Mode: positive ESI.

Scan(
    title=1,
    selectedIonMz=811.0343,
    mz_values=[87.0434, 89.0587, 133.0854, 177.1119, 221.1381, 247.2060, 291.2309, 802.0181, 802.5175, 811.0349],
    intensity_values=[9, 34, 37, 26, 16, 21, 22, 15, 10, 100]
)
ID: By mass alone: 89.0587 C4H9O2+, 87.0434 C4H7O2+. Possible markers: 89.0587 (polyethylene glycol unit). Retention 376 s.

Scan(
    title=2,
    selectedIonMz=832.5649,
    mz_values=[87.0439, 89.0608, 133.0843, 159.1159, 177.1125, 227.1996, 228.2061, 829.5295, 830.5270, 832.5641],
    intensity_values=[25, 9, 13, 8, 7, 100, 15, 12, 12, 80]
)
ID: By mass alone: 159.1159 C12H15+, 87.0439 C4H7O2+. Retention 405 s.

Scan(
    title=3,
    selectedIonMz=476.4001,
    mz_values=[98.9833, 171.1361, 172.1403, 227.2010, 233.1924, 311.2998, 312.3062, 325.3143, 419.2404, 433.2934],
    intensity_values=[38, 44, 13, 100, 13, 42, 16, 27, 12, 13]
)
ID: No confident match or formula. Retention 511 s.

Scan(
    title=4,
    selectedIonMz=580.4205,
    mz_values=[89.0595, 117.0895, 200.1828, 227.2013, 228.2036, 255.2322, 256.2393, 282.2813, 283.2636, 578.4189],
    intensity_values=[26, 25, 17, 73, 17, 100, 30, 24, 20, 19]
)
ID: By mass alone: 89.0595 C4H9O2+. Possible markers: 89.0595 (polyethylene glycol unit). Retention 551 s.

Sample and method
Source: Homo sapiens
Instrument: maXis
Study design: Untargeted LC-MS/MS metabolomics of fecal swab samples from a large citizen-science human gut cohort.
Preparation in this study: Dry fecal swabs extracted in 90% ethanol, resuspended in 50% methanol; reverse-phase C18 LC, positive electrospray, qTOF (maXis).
Material: feces
Extract: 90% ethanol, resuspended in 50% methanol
Data set: AmericanGut3K dataset
Keywords: Fecal
